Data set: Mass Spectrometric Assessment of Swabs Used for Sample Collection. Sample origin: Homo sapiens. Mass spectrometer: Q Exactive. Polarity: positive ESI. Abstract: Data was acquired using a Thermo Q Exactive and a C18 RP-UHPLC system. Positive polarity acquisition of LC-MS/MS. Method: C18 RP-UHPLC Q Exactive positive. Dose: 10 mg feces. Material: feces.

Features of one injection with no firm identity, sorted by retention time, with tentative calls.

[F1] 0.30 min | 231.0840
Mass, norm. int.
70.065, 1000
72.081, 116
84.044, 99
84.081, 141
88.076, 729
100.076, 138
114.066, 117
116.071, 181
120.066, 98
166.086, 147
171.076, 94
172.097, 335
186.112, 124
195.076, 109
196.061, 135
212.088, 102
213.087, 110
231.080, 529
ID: Low-mass fragments fit 171.076 C7H11N2O3+, 120.066 C4H10NO3+, 88.076 C4H10NO+, 84.081 C5H10N+, 84.044 C4H6NO+, 72.081 C4H10N+, 70.065 C4H8N+.

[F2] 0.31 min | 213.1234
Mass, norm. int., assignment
70.065, 120, C4H8N+
71.049, 125, C4H7O+
73.029, 204, C3H5O2+
82.065, 138, C5H8N+
85.028, 142, C4H5O2+
87.044, 113, C4H7O2+
96.044, 264, C5H6NO+
123.092, 433, C7H11N2+ (loss of C3H6O3)
126.055, 122, C6H8NO2+ (loss of C4H9NO)
143.019, 100, 
156.975, 106, 
167.118, 104, C9H15N2O+ (loss of CH2O2)
172.952, 92, 
173.029, 88, 
174.985, 106, 
182.990, 98, 
185.029, 80, 
213.123, 1000, C10H17N2O3+ (precursor)
ID: Ion C10H17N2O3+, likely [M+H]+ of C10H16N2O3; structure open. Estimated probability 0.78.
Ranked candidates for C10H16N2O3 [M+H]+: 0.12 Pro-Pro, O=C(O)C1CCCN1C(=O)C1CCCN1; 0.88 something else

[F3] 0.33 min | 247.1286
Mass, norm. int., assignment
55.055, 54, C4H7+
70.065, 72, C4H8N+
72.081, 1000, C4H10N+
84.044, 62, C4H6NO+
84.081, 105, C5H10N+
86.096, 672, C5H12N+
102.055, 40, 
112.076, 66, C6H10NO+
118.086, 109, C5H12NO2+
129.102, 37, 
130.050, 83, C5H8NO3+
130.097, 36, 
132.077, 72, 
148.060, 326, C5H10NO4+ (loss of C5H9NO)
183.113, 39, 
186.088, 69, 
229.118, 34, 
247.130, 115, C10H19N2O5+ (precursor)
ID: Likely Val-Glu, CC(C)C(N)C(=O)NC(CCC(=O)O)C(=O)O or a close isomer (C10H18N2O5, [M+H]+). Estimated probability 0.71.
Ranked candidates for C10H18N2O5 [M+H]+: 0.71 Val-Glu, CC(C)C(N)C(=O)NC(CCC(=O)O)C(=O)O; 0.29 something else

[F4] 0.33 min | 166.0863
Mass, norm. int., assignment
56.050, 19, C3H6N+
74.024, 88, C2H4NO2+ (loss of C7H8)
75.027, 22, 
80.050, 24, C5H6N+ (loss of C4H6O2)
84.081, 18, C5H10N+ (loss of C4H2O2)
84.960, 28, 
87.044, 18, C4H7O2+ (loss of C5H5N)
91.054, 19, C7H7+ (loss of C2H5NO2)
95.049, 88, C6H7O+ (loss of C3H5NO)
102.055, 17, C4H8NO2+ (loss of C5H4)
119.049, 94, C8H7O+ (loss of CH5NO)
121.089, 21, 
123.044, 257, C7H7O2+ (loss of C2H5N)
124.047, 43, 
147.044, 39, 
148.076, 34, C9H10NO+ (loss of H2O)
151.063, 18, 
166.086, 1000, C9H12NO2+ (precursor)
ID: Ion C9H12NO2+, likely [M+H]+ of C9H11NO2; structure open. Estimated probability 0.79.

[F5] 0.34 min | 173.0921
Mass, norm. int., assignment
70.065, 399, C4H8N+
72.081, 165, C4H10N+
84.045, 375, C4H6NO+ (loss of C3H7NO2)
84.081, 155, C5H10N+ (loss of C2H3NO3)
86.097, 857, C5H12N+ (loss of C2HNO3)
102.055, 123, C4H8NO2+ (loss of C3H5NO)
114.055, 125, C5H8NO2+ (loss of C2H5NO)
116.071, 1000, C5H10NO2+ (loss of C2H3NO)
126.091, 171, 
128.071, 112, C6H10NO2+ (loss of CH3NO)
128.107, 379, 
128.951, 109, 
130.050, 438, C5H8NO3+ (loss of C2H5N)
132.102, 156, 
137.071, 278, C7H9N2O+ (loss of 2 H2O)
155.081, 331, C7H11N2O2+ (loss of H2O)
156.102, 244, 
173.092, 544, C7H13N2O3+ (precursor)
ID: Likely Glycyl-L-proline, NCC(=O)N1CCCC1C(=O)O or a close isomer (C7H12N2O3, [M+H]+). Estimated probability 0.78.
Ranked candidates for C7H12N2O3 [M+H]+: 0.78 Glycyl-L-proline, NCC(=O)N1CCCC1C(=O)O; 0.22 something else

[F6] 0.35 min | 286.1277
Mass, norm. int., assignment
55.055, 103, C4H7+
70.065, 89, C4H8N+
101.060, 241, C5H9O2+
122.060, 166, C7H8NO+
124.039, 64, C6H6NO2+
127.039, 108, C6H7O3+
137.046, 130, 
138.055, 92, C7H8NO2+
142.086, 71, C7H12NO2+
150.057, 131, 
152.056, 60, C4H10NO5+
160.097, 143, C7H14NO3+
168.065, 140, C8H10NO3+
222.112, 143, C12H16NO3+ (loss of CH2O2 + H2O)
238.107, 274, C12H16NO4+ (loss of CH4O2)
250.106, 68, C13H16NO4+ (loss of 2 H2O)
268.117, 254, C13H18NO5+ (loss of H2O)
286.127, 1000, C13H20NO6+ (precursor)
ID: Tentative composition C13H20NO6+. A better scan would help confirm this. Estimated probability 0.78.

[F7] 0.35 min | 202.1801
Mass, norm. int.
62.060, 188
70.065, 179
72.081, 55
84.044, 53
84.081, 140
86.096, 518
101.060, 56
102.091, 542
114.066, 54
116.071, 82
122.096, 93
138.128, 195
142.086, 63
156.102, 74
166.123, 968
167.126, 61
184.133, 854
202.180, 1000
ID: Composition C11H24NO2+; not identified further.

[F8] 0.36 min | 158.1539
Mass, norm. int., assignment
58.066, 235, C3H8N+
70.065, 214, C4H8N+ (loss of C5H12O)
71.049, 104, C4H7O+ (loss of C5H13N)
71.061, 43, 
72.081, 110, C4H10N+ (loss of C5H10O)
84.081, 88, C5H10N+ (loss of C4H10O)
85.028, 77, 
86.060, 42, C4H8NO+ (loss of C5H12)
86.096, 273, C5H12N+ (loss of C4H8O)
102.091, 58, C5H12NO+ (loss of C4H8)
112.087, 165, 
112.112, 170, C7H14N+ (loss of C2H6O)
113.023, 127, 
113.071, 86, 
123.117, 58, C9H15+ (loss of H2O + NH3)
140.107, 43, 
142.123, 138, C8H16NO+ (loss of CH4)
158.154, 1000, C9H20NO+ (precursor)
ID: Ion C9H20NO+, likely [M+H]+ of C9H19NO; structure open. Estimated probability 0.78.

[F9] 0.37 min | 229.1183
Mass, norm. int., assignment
70.065, 347, C4H8N+
72.081, 707, C4H10N+
81.034, 137, C5H5O+
84.044, 578, C4H6NO+
98.060, 148, C5H8NO+
111.044, 165, C6H7O2+
118.086, 435, C5H12NO2+
142.086, 538, C7H12NO2+ (loss of C3H5NO2)
144.077, 128, 
150.128, 126, 
168.138, 621, 
182.079, 136, 
183.113, 806, C9H15N2O2+ (loss of CH2O2)
200.102, 132, 
210.149, 1000, 
211.108, 195, C10H15N2O3+ (loss of H2O)
211.153, 240, 
229.120, 629, C10H17N2O4+ (precursor)
ID: Composition C10H17N2O4+; not identified further. Estimated probability 0.98.

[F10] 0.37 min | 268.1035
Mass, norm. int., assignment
55.055, 16, 
70.065, 11, 
84.081, 16, 
86.097, 45, 
87.044, 20, 
101.060, 28, 
110.071, 50, C5H8N3+
117.054, 16, 
122.060, 10, 
122.071, 25, 
129.102, 11, 
132.102, 34, 
136.062, 833, C5H6N5+ protonated adenine
137.046, 1000, C5H5N4O+
150.055, 44, C8H8NO2+
152.057, 347, C5H6N5O+
168.066, 31, 
211.107, 13, 
ID: [M+H]+ of C10H13N5O4, probably Adenosine, Nc1ncnc2c1ncn2C1OC(CO)C(O)C1O. Class: Purine nucleosides. Estimated probability 0.79.
Ranked candidates for C10H13N5O4 [M+H]+: 0.79 Adenosine, Nc1ncnc2c1ncn2C1OC(CO)C(O)C1O; 0.21 something else

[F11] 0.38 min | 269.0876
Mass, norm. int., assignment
55.055, 14, 
84.081, 11, 
86.096, 12, 
101.060, 23, 
110.071, 88, C5H8N3+
136.062, 199, 
137.046, 1000, C5H5N4O+ from *n1cnc2c(=O)nc[nH]c21
138.050, 21, 
152.057, 198, 
153.061, 16, 
168.066, 11, 
169.097, 17, 
182.081, 12, 
198.124, 21, 
211.108, 27, 
251.101, 12, 
ID: [M+H]+ of C10H12N4O5, probably Inosine, O=c1nc[nH]c2c1ncn2C1OC(CO)C(O)C1O. Class: Purine nucleosides. Estimated probability 0.88.
Ranked candidates for C10H12N4O5 [M+H]+: 0.88 Inosine, O=c1nc[nH]c2c1ncn2C1OC(CO)C(O)C1O; 0.12 something else

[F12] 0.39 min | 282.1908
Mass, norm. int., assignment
55.055, 36, 
70.065, 51, C4H8N+
72.081, 14, 
83.049, 20, 
84.081, 31, 
86.097, 888, C5H12N+
87.100, 22, 
101.060, 57, C5H9O2+
112.087, 17, 
129.102, 20, 
132.102, 1000, C6H14NO2+
133.105, 32, 
136.076, 54, C8H10NO+
150.078, 42, 
164.071, 14, 
182.081, 76, 
264.126, 13, 
265.125, 15, 
ID: Ion C12H28NO6+, likely [M+H]+ of C12H27NO6; structure open. Estimated probability 0.82.
Ranked candidates for C12H27NO6 [M+H]+: 0.18 OCCOCCOCCOCCN(CCO)CCO; 0.07 OCCOCCNCCOCCOCCOCCO; 0.75 something else

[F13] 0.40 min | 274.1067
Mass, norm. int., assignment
70.065, 43, C4H8N+
72.081, 158, C4H10N+
80.050, 33, C5H6N+
84.044, 33, C4H6NO+
84.081, 48, C5H10N+
86.097, 54, 
97.028, 19, C5H5O2+
99.044, 26, C5H7O2+
116.071, 38, C5H10NO2+
128.071, 37, C6H10NO2+
129.102, 31, 
130.050, 42, C5H8NO3+
130.086, 19, 
171.149, 73, 
199.144, 21, 
215.094, 397, C13H13NO2+•
216.098, 18, 
274.107, 1000, C15H16NO4+ (precursor)
ID: Tentative composition C15H16NO4+. A better scan would help confirm this. Estimated probability 0.62.

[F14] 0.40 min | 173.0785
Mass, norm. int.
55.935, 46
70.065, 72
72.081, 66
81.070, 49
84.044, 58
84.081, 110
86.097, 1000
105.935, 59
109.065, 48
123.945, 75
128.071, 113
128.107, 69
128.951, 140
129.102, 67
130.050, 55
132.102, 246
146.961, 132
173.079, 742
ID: Low-mass fragments fit 130.050 C5H8NO3+, 70.065 C4H8N+.

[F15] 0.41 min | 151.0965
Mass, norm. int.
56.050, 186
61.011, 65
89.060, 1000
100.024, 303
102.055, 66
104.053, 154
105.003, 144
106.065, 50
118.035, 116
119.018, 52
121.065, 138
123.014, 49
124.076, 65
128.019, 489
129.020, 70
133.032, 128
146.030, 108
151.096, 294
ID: [M+H]+ of C6H14O4, probably Triethylene glycol, OCCOCCOCCO.

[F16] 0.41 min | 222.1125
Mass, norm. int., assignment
55.055, 54, C4H7+
83.049, 32, C5H7O+
86.060, 27, C4H8NO+
101.060, 128, C5H9O2+
107.049, 30, C7H7O+
108.044, 142, C6H6NO+
122.060, 38, C7H8NO+
123.092, 128, 
136.076, 26, C8H10NO+ (loss of C4H6O2)
145.050, 39, 
150.058, 26, 
176.071, 42, C10H10NO2+ (loss of C2H6O)
176.107, 61, C11H14NO+ (loss of CH2O2)
178.050, 62, C9H8NO3+ (loss of C3H8)
194.118, 47, C11H16NO2+ (loss of CO)
204.101, 25, C12H14NO2+ (loss of H2O)
206.045, 55, 
222.113, 1000, C12H16NO3+ (precursor)
ID: Ion C12H16NO3+, likely [M+H]+ of C12H15NO3; structure open. Estimated probability 0.84.
Ranked candidates for C12H15NO3 [M+H]+: 0.07 2-[(2-hydroxyphenyl)methylideneamino]-3-methylbutanoic acid, CC(C)C(N=Cc1ccccc1O)C(=O)O; 0.04 CCCC(NC=C1C=CC=CC1=O)C(=O)O; 0.03 CCC(C)C1C(=O)OCc2ccc(C=O)n21; 0.86 something else

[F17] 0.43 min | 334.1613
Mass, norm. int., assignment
60.045, 76, C2H6NO+
72.081, 42, C4H10N+
74.060, 35, 
84.081, 28, 
86.096, 479, C5H12N+
87.055, 99, C3H7N2O+
101.071, 43, C4H9N2O+
118.086, 20, 
126.055, 21, 
128.107, 69, C7H14NO+
171.077, 23, 
173.128, 1000, C8H17N2O2+
174.132, 36, 
187.144, 238, C9H19N2O2+
189.087, 60, C7H13N2O4+
201.123, 246, C9H17N2O3+
215.139, 42, C10H19N2O3+
217.082, 39, 
ID: Ion C13H24N3O7+, likely [M+H]+ of C13H23N3O7; structure open. Estimated probability 0.99.
Ranked candidates for C13H23N3O7 [M+H]+: 0.11 Ser-Leu-Asp, CC(C)CC(NC(=O)C(N)CO)C(=O)NC(CC(=O)O)C(=O)O; 0.03 Ser-Ile-Asp, CCC(C)C(NC(=O)C(N)CO)C(=O)NC(CC(=O)O)C(=O)O; 0.86 something else

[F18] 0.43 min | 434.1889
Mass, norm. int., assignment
70.065, 64, C4H8N+
72.081, 348, C4H10N+
84.081, 65, C5H10N+
86.097, 326, C5H12N+
112.039, 47, C5H6NO2+
127.087, 159, C6H11N2O+
129.103, 52, C6H13N2O+
132.102, 191, C6H14NO2+
169.097, 353, C8H13N2O2+
183.113, 45, C9H15N2O2+
201.069, 231, 
217.154, 68, C10H21N2O3+
235.057, 48, 
306.132, 46, 
323.157, 131, C12H27N4O2S2+
392.179, 43, C15H30N5O3S2+ (loss of C2H2O)
416.178, 70, C17H30N5O3S2+ (loss of H2O)
434.189, 1000, C17H32N5O4S2+ (precursor)
ID: Ion C17H32N5O4S2+, likely [M+H]+ of C17H31N5O4S2; structure open. Estimated probability 0.83.

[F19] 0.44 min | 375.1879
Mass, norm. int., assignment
72.081, 240, C4H10N+
84.044, 325, C4H6NO+
84.081, 214, C5H10N+
86.097, 1000, C5H12N+
88.039, 155, C3H6NO2+
102.055, 146, C4H8NO2+
118.086, 165, C5H12NO2+
129.066, 189, C5H9N2O2+
129.102, 209, C6H13N2O+
130.050, 231, C5H8NO3+
134.045, 607, C4H8NO4+
147.076, 304, C5H11N2O3+
196.144, 279, C10H18N3O+
197.129, 528, C10H17N2O2+
200.139, 400, C9H18N3O2+
201.124, 172, C9H17N2O3+
215.139, 272, C10H19N2O3+
357.177, 204, C15H25N4O6+ (loss of H2O)
ID: Tentatively Leu-Asp-Gln, CC(C)CC(N)C(=O)NC(CC(=O)O)C(=O)NC(CCC(N)=O)C(=O)O or a related isomer (C15H26N4O7, [M+H]+). Estimated probability 0.52.

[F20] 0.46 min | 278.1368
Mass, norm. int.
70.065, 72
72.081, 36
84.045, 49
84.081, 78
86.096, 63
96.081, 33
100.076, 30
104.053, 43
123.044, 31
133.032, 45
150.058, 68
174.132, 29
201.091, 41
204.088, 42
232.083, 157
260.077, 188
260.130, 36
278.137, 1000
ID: Low-mass fragments fit 96.081 C6H10N+, 86.096 C5H12N+, 84.081 C5H10N+, 84.045 C4H6NO+, 72.081 C4H10N+, 70.065 C4H8N+.

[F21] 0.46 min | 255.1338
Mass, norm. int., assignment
55.055, 91, C4H7+
70.065, 165, C4H8N+
84.081, 78, C5H10N+
87.044, 86, C4H7O2+
101.060, 131, C5H9O2+
120.081, 86, C8H10N+
136.076, 80, C8H10NO+
155.081, 253, C7H11N2O2+
164.070, 81, C9H10NO2+ (loss of C3H9NO2)
192.065, 169, C10H10NO3+ (loss of C2H9NO)
195.113, 159, C10H15N2O2+ (loss of C2H4O2)
196.096, 124, C10H14NO3+ (loss of C2H5NO)
197.128, 79, C10H17N2O2+ (loss of C2H2O2)
209.165, 434, 
237.124, 145, C12H17N2O3+ (loss of H2O)
238.071, 100, 
238.121, 93, 
255.135, 1000, C12H19N2O4+ (precursor)
ID: Ion C12H19N2O4+, likely [M+H]+ of C12H18N2O4; structure open. A better scan would help confirm this. Estimated probability 0.73.

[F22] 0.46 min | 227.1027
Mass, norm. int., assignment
55.055, 43, C4H7+
70.065, 1000, C4H8N+
83.049, 41, C5H7O+
84.045, 295, C4H6NO+
101.060, 80, C5H9O2+
108.044, 49, C6H6NO+
109.076, 59, C6H9N2+
116.071, 130, C5H10NO2+
126.055, 81, C6H8NO2+
149.060, 50, C9H9O2+ (loss of CH6N2O2)
167.070, 303, C9H11O3+ (loss of CH4N2O)
168.139, 54, 
177.055, 102, 
181.097, 519, C9H13N2O2+ (loss of CH2O2)
208.096, 47, 
209.093, 446, C10H13N2O3+ (loss of H2O)
209.125, 86, 
227.103, 254, C10H15N2O4+ (precursor)
ID: Likely Cyclo(Pro-Glu), O=C(O)CCC1NC(=O)C2CCCN2C1=O or a close isomer (C10H14N2O4, [M+H]+). Estimated probability 0.72.
Ranked candidates for C10H14N2O4 [M+H]+: 0.72 Cyclo(Pro-Glu), O=C(O)CCC1NC(=O)C2CCCN2C1=O; 0.28 something else

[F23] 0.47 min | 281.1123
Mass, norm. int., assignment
55.055, 100, C4H7+
72.081, 49, C4H10N+
81.034, 82, C5H5O+
83.049, 39, 
84.044, 42, C4H6NO+
84.081, 84, C5H10N+
86.097, 78, C5H12N+
87.044, 41, C4H7O2+
101.060, 160, C5H9O2+
120.081, 1000, C8H10N+
121.084, 40, 
129.102, 68, C6H13N2O+
134.097, 90, C9H12N+
150.055, 43, C8H8NO2+
150.078, 178, 
163.087, 65, C9H11N2O+
181.097, 85, C9H13N2O2+
281.116, 107, C13H17N2O5+ (precursor)
ID: Tentatively H-phe-asp-oh, NC(Cc1ccccc1)C(=O)NC(CC(=O)O)C(=O)O or a related isomer (C13H16N2O5, [M+H]+). Estimated probability 0.68.
Ranked candidates for C13H16N2O5 [M+H]+: 0.68 H-phe-asp-oh, NC(Cc1ccccc1)C(=O)NC(CC(=O)O)C(=O)O; 0.32 something else

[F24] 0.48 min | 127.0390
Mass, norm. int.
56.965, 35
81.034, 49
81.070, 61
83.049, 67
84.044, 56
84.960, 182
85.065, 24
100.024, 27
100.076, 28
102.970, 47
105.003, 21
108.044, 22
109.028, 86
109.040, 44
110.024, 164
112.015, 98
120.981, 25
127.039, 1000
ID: Composition C6H7O3+; not identified further.

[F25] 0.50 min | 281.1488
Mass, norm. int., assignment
55.055, 158, C4H7+
70.065, 98, C4H8N+
72.081, 107, C4H10N+
81.034, 135, C5H5O+
83.049, 73, C5H7O+
84.044, 78, C4H6NO+
84.081, 139, C5H10N+
86.097, 160, C5H12N+
87.044, 84, C4H7O2+
101.060, 305, C5H9O2+
120.081, 999, C8H10N+
129.102, 136, C6H13N2O+
134.096, 113, C9H12N+
150.077, 95, 
163.086, 102, C9H11N2O+
181.097, 175, C9H13N2O2+
182.117, 128, C10H16NO2+ (loss of C4H5NO2)
281.149, 1000, C14H21N2O4+ (precursor)
ID: Tentative composition C14H21N2O4+. Class: Carboxylic acids and derivatives. A better scan would help confirm this. Estimated probability 0.89.
